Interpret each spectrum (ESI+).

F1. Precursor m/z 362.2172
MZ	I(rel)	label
95.0853	11	C7H11+
97.0646	54	C6H9O+
99.0438	80	C5H7O2+
101.0595	43	C5H9O2+
107.9580	8
109.0644	12	C7H9O+
109.1009	14	C8H13+
111.0438	14	C6H7O2+
113.0596	44	C6H9O2+
115.0749	21	C6H11O2+
121.1002	9
123.0807	25	C8H11O+
129.0196	9
131.0708	16	C6H11O3+
132.1384	60
133.1422	13
157.0857	13	C8H13O3+
169.0856	14	C9H13O3+
171.1695	7
212.2223	8
230.2466	18
243.1593	19	C13H23O4+
249.0671	31
305.1300	100
306.1322	49
314.3616	7
344.2019	11
The ion is C17H32NO7+. This scan alone may not settle the call. Confidence 0.95. Elutes at 757 s.

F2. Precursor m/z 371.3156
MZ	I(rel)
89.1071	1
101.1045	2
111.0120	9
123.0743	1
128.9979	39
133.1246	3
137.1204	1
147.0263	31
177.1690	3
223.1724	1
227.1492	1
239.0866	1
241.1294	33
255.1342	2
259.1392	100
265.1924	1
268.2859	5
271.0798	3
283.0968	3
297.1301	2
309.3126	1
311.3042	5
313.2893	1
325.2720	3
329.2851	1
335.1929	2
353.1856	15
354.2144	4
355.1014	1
The ion is C22H43O4+. This scan alone may not settle the call. Some main peaks are unassigned, so the spectrum may be mixed. Elutes at 736 s.

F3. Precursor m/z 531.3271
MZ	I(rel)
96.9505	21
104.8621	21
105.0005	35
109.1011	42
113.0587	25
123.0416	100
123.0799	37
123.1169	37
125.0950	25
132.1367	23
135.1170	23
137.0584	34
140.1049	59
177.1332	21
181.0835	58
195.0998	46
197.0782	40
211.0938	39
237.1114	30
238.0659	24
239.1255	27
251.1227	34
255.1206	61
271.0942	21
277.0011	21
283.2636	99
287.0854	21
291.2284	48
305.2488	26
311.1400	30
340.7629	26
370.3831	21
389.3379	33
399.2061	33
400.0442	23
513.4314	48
Low-mass fragments fit 135.1170 C10H15+, 123.1169 C9H15+, 109.1011 C8H13+. No confident formula. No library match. Elutes at 749 s.

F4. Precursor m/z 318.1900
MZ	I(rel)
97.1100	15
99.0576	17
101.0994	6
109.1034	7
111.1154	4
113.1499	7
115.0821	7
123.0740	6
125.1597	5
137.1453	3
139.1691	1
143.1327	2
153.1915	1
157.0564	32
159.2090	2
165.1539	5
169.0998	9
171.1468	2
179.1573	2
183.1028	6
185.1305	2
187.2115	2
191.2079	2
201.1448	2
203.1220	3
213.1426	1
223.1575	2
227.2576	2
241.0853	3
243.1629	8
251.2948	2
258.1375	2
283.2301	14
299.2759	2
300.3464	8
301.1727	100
The ion is C15H28NO6+. This scan alone may not settle the call. Some main peaks are unassigned, so the spectrum may be mixed. Elutes at 741 s.

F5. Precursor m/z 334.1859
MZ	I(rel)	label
95.0848	17	C7H11+
97.0646	100	C6H9O+
99.0439	76	C5H7O2+
101.0594	65	C5H9O2+
111.0806	27	C7H11O+
113.0596	57	C6H9O2+
115.0750	53	C6H11O2+
115.1254	16
123.1171	20	C9H15+
127.0755	24	C7H11O2+
131.0705	29	C6H11O3+
141.0918	26	C8H13O2+
163.9606	15
169.0860	37	C9H13O3+
178.9915	17
203.0073	17
215.1282	100	C11H19O4+
240.2733	21
282.2145	18
316.1909	33
Tentative composition C15H28NO7+. The call may need more than this one scan. Confidence 0.79. Elutes at 753 s.

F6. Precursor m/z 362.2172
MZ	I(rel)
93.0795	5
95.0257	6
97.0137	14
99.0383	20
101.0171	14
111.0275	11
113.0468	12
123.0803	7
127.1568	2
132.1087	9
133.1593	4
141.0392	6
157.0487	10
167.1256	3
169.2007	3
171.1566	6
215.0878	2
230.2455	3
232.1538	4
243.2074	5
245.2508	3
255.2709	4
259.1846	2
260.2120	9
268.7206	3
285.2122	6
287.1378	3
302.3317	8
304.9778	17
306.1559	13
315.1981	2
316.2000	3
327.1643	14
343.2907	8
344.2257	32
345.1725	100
The ion is C17H32NO7+. This scan alone may not settle the call. Some main peaks are unassigned, so the spectrum may be mixed. Elutes at 758 s.

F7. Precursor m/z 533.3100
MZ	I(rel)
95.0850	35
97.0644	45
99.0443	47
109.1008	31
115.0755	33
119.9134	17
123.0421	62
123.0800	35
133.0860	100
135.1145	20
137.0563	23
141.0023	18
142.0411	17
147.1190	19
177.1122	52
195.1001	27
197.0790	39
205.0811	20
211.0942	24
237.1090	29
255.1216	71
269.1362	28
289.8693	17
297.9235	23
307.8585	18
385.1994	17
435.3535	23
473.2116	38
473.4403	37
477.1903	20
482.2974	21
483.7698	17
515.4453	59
Tentative composition C30H45O8+. Elutes at 764 s.

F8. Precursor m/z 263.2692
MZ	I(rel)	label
95.0853	1
104.9921	10
109.0648	1
109.1011	2
121.1012	1
123.0802	2
123.1168	1
132.1383	100	C7H18NO+
133.1014	2
137.0962	2
146.1544	2
147.1167	1
151.1110	1
175.1114	1
203.1069	2
205.0848	1
205.1217	1
217.1218	2
217.1583	3
221.1159	1
227.1434	1
245.1180	2
245.1536	3
245.1898	1
245.2261	3
Tentative composition C14H35N2O2+. Confidence 0.74. Elutes at 756 s.

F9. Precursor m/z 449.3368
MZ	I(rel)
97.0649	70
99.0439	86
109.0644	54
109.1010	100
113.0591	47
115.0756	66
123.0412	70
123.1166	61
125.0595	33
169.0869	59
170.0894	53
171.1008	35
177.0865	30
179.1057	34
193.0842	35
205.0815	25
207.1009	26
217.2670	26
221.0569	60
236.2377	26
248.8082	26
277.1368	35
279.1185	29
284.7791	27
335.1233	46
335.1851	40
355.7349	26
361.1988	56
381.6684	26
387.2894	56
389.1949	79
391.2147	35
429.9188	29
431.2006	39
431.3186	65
Tentative composition C26H45N2O4+. Elutes at 747 s.

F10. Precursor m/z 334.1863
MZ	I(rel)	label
97.0646	79	C6H9O+
99.0439	64	C5H7O2+
101.0594	68	C5H9O2+
113.0594	51	C6H9O2+
115.0755	52	C6H11O2+
122.8785	12
123.0805	27	C8H11O+
127.0753	15	C7H11O2+
131.0701	47	C6H11O3+
150.9919	18
169.0865	45	C9H13O3+
198.1501	14
215.1276	100	C11H19O4+
238.0170	14
240.2668	15
241.2712	20
295.9532	15
302.7653	15
316.1854	14
Tentative composition C15H28NO7+. The call may need more than this one scan. Confidence 0.76. Elutes at 739 s.

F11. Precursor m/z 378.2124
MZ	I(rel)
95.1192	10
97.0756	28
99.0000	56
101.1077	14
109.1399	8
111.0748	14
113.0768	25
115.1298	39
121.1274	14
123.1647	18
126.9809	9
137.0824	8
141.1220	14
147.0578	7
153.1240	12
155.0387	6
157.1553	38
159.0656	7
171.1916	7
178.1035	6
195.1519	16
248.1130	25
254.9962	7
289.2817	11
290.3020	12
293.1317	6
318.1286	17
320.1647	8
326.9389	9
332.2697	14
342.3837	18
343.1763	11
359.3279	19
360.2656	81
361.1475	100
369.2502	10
Tentative composition C17H32NO8+. This scan alone may not settle the call. Some main peaks are unassigned, so the spectrum may be mixed. Elutes at 753 s.

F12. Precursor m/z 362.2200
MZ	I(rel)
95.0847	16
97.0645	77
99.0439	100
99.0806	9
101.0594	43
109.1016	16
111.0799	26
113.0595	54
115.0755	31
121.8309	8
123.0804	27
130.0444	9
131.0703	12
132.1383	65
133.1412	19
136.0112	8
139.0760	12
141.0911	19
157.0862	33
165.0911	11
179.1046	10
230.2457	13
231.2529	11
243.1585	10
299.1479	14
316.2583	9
Low-mass fragments fit 157.0862 C8H13O3+, 141.0911 C8H13O2+, 132.1383 C7H18NO+, 131.0703 C6H11O3+, 123.0804 C8H11O+, 115.0755 C6H11O2+, 113.0595 C6H9O2+, 109.1016 C8H13+, 101.0594 C5H9O2+, 99.0806 C6H11O+, 99.0439 C5H7O2+, 97.0645 C6H9O+. No confident formula. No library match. Elutes at 743 s.

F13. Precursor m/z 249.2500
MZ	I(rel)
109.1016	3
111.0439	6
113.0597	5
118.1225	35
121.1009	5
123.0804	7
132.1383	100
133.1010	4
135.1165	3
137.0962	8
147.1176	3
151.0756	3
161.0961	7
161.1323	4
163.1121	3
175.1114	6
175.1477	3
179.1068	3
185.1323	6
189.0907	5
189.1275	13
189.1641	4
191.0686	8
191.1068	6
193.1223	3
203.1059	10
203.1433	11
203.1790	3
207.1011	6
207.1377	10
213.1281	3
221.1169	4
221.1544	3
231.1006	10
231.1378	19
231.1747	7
No confident formula. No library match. Elutes at 748 s.

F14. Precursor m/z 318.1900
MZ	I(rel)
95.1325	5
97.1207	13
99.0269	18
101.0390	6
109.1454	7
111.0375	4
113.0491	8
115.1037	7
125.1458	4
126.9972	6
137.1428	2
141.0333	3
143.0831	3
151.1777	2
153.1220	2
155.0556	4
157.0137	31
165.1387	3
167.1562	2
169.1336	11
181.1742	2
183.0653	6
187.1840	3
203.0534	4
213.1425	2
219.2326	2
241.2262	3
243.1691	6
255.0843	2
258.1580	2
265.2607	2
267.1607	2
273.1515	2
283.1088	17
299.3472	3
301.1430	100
The ion is C15H28NO6+. This scan alone may not settle the call. Some main peaks are unassigned, so the spectrum may be mixed. Elutes at 759 s.

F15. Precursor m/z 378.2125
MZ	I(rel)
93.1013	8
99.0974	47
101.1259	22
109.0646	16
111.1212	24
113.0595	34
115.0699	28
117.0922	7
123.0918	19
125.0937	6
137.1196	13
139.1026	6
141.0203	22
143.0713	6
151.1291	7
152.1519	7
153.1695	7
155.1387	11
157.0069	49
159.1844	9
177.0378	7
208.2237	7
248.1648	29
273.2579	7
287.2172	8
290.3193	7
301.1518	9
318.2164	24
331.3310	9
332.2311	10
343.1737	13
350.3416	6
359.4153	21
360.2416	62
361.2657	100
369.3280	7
Low-mass fragments fit 123.0918 C7H11N2+, 113.0595 C6H9O2+, 109.0646 C7H9O+. No confident formula. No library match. Elutes at 738 s.

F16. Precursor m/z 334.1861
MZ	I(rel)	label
97.0225	17
97.0645	100	C6H9O+
99.0439	72	C5H7O2+
101.0597	50	C5H9O2+
104.0913	15
109.0641	24	C7H9O+
111.0442	17	C6H7O2+
111.0798	20	C7H11O+
113.0591	35	C6H9O2+
115.0757	51	C6H11O2+
131.0698	36	C6H11O3+
156.0269	16
157.0862	29	C8H13O3+
169.0850	52	C9H13O3+
169.9782	16
210.0644	18
215.0475	18
215.1282	97	C11H19O4+
241.2749	24
255.7162	19
282.0310	17
320.2488	16
Tentative composition C15H28NO7+. The call may need more than this one scan. Confidence 0.79. Elutes at 767 s.

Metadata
Organism: Homo sapiens
Instrument: LTQ Velos ETD
Method: LC-MS/MS lipidomics, positive mode
Material: blood plasma
Data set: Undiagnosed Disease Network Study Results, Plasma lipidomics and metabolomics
